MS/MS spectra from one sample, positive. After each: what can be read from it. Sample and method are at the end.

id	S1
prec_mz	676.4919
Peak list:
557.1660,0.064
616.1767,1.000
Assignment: Tentative composition C36H71NO8P+. Much of the strong signal is not assigned to this ion. Retention 260 s.

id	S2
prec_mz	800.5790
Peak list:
184.0728,0.193 "C5H15NO4P+"
782.5679,1.000 "C44H81NO8P+ (loss of H2O)"
Assignment: A weak lead: PC 36:3;O, C44H82NO9P, [M+H]+. (p = 0.58). Retention 263 s.

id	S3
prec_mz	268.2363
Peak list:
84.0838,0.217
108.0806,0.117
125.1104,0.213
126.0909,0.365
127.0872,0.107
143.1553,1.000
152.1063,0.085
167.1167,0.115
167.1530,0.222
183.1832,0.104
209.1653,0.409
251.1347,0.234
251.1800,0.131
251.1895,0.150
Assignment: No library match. No formula scored well. Fragments with one fitting formula: 143.1553 C8H19N2+, 108.0806 C7H10N+. Retention 267 s.

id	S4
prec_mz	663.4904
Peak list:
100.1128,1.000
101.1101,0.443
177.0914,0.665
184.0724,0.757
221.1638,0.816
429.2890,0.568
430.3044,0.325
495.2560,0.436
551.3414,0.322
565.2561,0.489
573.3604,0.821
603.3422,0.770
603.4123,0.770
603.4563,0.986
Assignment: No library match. No formula scored well. Fragments with one fitting formula: 100.1128 C6H14N+. Retention 293 s.

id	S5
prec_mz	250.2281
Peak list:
100.1122,0.138 "C6H14N+"
123.0767,0.056
124.0863,0.256 "C6H10N3+"
125.1071,0.084 "C7H13N2+"
166.1336,0.486 "C9H16N3+ (loss of C6H12)"
167.1484,0.049
208.0645,0.036
208.1073,0.036
208.1682,0.108
208.1807,0.822 "C12H22N3+ (loss of C3H6)"
250.2280,1.000 "C15H28N3+ (precursor)"
Assignment: Ion C15H28N3+, likely [M+H]+ of C15H27N3; structure open. (p = 0.85). Retention 297 s.

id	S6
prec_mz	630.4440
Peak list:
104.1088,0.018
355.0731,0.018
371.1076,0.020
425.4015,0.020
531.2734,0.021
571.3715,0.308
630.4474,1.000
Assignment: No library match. Formula candidates: C30H64NO12+ 0.16. Neutral losses: C3H9N to 571.3715. Retention 310 s.

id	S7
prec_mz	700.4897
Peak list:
146.9831,0.026
184.0732,0.030
495.4427,0.057 "C31H59O4+"
517.4210,0.087
641.4145,0.144 "C33H63NaO8P+ (loss of C3H9N)"
700.4861,1.000 "C36H72NNaO8P+ (precursor)"
Assignment: A weak lead: PC 28:0, C36H72NO8P, [M+Na]+. (p = 0.65). Retention 315 s.

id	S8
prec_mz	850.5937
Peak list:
184.0726,0.190 "C5H15NO4P+"
832.5852,0.977 "C48H83NO8P+ (loss of H2O)"
850.5950,1.000 "C48H85NO9P+ (precursor)"
Assignment: Probably PC 40:6;O, C48H84NO9P, as [M+H]+. (p = 0.86). Retention 316 s.

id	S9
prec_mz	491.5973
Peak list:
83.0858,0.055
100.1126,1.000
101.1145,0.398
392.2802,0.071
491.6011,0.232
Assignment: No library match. No formula scored well. Fragments with one fitting formula: 100.1126 C6H14N+, 83.0858 C6H11+. Retention 322 s.

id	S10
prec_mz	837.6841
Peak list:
654.6159,0.111
778.6076,0.216 "C44H86NNaO6P+ (loss of C3H9N)"
837.6805,1.000 "C47H95N2NaO6P+ (precursor)"
Assignment: Probably SM 42:1;O2, C47H95N2O6P, as [M+Na]+. (p = 0.86). Retention 496 s.

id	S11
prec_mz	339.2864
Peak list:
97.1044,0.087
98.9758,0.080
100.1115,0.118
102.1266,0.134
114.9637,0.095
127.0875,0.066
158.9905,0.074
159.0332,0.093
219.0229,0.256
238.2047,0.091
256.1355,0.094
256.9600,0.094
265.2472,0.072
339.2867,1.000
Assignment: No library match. No formula scored well. Fragments with one fitting formula: 127.0875 C6H11N2O+, 100.1115 C6H14N+. Retention 506 s.

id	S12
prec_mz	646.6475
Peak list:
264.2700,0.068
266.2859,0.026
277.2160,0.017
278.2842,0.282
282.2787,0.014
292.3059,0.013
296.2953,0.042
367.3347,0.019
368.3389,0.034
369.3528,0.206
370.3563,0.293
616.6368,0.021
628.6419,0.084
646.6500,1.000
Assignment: Composition C43H84NO2+; not identified further. Retention 539 s.

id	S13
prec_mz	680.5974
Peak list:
367.3383,0.126 "C27H43+"
369.3525,1.000 "C27H45+"
645.5620,0.341 "C45H73O2+ (loss of H2O + NH3)"
663.4523,0.149
680.5974,0.124 "C45H78NO3+ (precursor)"
Assignment: Ion C45H78NO3+, likely [M+NH4]+ of C45H74O3; structure open. Class: Steroids and steroid derivatives. (p = 0.99). Retention 539 s.

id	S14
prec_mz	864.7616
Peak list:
547.4728,0.109 "C35H63O4+"
549.4904,0.200 "C35H65O4+"
551.5006,0.129
564.4705,0.030
573.4859,0.330
575.5061,0.206 "C37H67O4+"
576.5067,0.033
577.5140,0.070
591.4963,0.036 "C37H67O5+"
601.5178,0.086
811.7217,0.074 "C53H95O5+ (loss of 2 H2O + NH3)"
829.7284,0.601 "C53H97O6+ (loss of H2O + NH3)"
847.7383,0.085 "C53H99O7+ (loss of NH3)"
864.7616,1.000 "C53H102NO7+ (precursor)"
Assignment: Ion C53H102NO7+, likely [M+NH4]+ of C53H98O7; structure open. Class: Glycerolipids. (p = 0.80). Retention 546 s.

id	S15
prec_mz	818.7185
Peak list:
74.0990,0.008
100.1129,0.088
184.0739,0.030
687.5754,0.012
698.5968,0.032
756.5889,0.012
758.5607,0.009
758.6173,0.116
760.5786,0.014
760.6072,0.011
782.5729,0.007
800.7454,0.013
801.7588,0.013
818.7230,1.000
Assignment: Tentative composition C51H96NO6+. This scan alone may not settle the call. Retention 553 s.

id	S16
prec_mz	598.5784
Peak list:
297.2795,1.000 "C19H37O2+"
325.3105,0.705 "C21H41O2+"
598.5768,0.784 "C37H76NO4+ (precursor)"
Assignment: Ion C37H76NO4+, likely [M+NH4]+ of C37H72O4; structure open. Class: Fatty Acyls. (p = 1.00). Retention 555 s.
Structure candidates for C37H72O4 [M+NH4]+, most likely first: 2-hexadecanoyloxypropyl octadecanoate, CCCCCCCCCCCCCCCCCC(=O)OCC(C)OC(=O)CCCCCCCCCCCCCCC, p=0.18; 1-hexadecanoyloxypropan-2-yl octadecanoate, CCCCCCCCCCCCCCCCCC(=O)OC(C)COC(=O)CCCCCCCCCCCCCCC, p=0.18; 3-hexadecanoyloxypropyl octadecanoate, CCCCCCCCCCCCCCCCCC(=O)OCCCOC(=O)CCCCCCCCCCCCCCC, p=0.04; none of these, p=0.60

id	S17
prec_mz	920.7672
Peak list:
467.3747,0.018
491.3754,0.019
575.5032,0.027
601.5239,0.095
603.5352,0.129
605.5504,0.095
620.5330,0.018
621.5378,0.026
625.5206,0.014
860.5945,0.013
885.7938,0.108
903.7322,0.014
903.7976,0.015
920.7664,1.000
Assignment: Tentative composition C59H100NO6+. What was isolated is the M+2 isotope of that ion. (p = 0.51). Retention 579 s.

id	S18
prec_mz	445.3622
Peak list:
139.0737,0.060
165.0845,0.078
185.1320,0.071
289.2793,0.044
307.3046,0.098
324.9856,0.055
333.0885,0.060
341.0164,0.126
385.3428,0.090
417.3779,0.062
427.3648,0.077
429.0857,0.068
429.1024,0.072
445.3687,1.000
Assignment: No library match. No formula scored well. Neutral losses: C2H4O2 to 385.3428. Retention 667 s.

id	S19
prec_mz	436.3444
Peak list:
88.1143,0.105
102.1293,0.025
149.0234,0.457 "C8H5O3+"
167.0332,0.095 "C8H7O4+"
261.1510,0.036
271.9696,0.027
275.1631,0.023
279.1580,0.085 "C16H23O4+"
297.9190,0.020
353.2160,0.072
391.2872,0.497 "C24H39O4+ (loss of C2H7N)"
419.2287,0.050
419.3181,0.064 "C26H43O4+ (loss of NH3)"
436.3408,1.000 "C26H46NO4+ (precursor)"
Assignment: Tentative composition C26H46NO4+. This scan alone may not settle the call. (p = 0.62). Retention 692 s.

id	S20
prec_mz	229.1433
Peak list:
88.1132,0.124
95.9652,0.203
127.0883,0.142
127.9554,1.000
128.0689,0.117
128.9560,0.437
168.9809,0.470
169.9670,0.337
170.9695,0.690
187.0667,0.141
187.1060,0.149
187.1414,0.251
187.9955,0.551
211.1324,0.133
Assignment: Tentative composition C12H21O4+. The call may need more than this one scan. Much of the strong signal is not assigned to this ion. Retention 733 s.

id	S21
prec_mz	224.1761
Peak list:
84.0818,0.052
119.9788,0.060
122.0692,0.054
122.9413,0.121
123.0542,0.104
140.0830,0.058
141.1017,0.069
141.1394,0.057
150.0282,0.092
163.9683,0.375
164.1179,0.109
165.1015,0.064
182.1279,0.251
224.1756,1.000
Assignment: Tentative composition C12H22N3O+. Another ion of the same compound would help confirm this. Retention 768 s.

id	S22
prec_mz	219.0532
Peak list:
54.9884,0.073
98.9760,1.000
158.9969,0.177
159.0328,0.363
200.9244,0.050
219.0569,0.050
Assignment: Reads as metal adduct ion. (p = 0.60). Retention 813 s.

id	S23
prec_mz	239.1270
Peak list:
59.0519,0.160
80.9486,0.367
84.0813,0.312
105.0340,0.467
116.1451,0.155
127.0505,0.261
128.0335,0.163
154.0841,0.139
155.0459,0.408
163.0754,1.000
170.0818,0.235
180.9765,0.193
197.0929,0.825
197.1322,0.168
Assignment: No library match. No formula scored well. Fragments with one fitting formula: 170.0818 C8H12NO3+, 84.0813 C5H10N+. Retention 817 s.

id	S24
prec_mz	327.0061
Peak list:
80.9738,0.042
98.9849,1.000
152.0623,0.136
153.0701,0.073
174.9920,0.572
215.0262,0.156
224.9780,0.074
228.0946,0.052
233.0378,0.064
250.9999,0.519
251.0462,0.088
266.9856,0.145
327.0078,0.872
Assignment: Tentative composition C9H19Cl3O4P+. Retention 880 s.

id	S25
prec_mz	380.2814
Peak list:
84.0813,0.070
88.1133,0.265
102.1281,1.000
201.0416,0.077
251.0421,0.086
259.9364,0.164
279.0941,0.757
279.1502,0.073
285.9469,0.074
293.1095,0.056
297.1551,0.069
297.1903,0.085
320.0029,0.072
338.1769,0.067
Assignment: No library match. No formula scored well. Fragments with one fitting formula: 102.1281 C6H16N+, 84.0813 C5H10N+. Retention 907 s.

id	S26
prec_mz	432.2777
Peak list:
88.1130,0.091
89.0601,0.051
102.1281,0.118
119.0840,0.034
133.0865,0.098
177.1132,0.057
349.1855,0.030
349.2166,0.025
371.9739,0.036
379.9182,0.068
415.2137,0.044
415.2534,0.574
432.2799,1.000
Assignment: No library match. Formula candidates: C22H42NO5S+ 0.89. Fragments with one fitting formula: 133.0865 C6H13O3+, 102.1281 C6H16N+, 89.0601 C4H9O2+, 88.1130 C5H14N+. Retention 911 s.

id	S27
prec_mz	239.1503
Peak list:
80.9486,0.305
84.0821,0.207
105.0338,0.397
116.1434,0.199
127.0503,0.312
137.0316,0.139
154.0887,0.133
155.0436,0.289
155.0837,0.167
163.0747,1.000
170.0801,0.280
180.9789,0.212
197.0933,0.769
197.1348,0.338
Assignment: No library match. No formula scored well. Fragments with one fitting formula: 127.0503 C5H7N2O2+, 116.1434 C7H18N+. Retention 992 s.

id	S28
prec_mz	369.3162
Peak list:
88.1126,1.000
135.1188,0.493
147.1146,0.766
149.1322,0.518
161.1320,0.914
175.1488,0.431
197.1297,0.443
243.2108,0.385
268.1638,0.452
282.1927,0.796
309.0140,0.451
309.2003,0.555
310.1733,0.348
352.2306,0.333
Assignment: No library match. No formula scored well. Fragments with one fitting formula: 161.1320 C12H17+, 149.1322 C11H17+, 88.1126 C5H14N+. Retention 1020 s.

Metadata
Run type: pooled QC
Method: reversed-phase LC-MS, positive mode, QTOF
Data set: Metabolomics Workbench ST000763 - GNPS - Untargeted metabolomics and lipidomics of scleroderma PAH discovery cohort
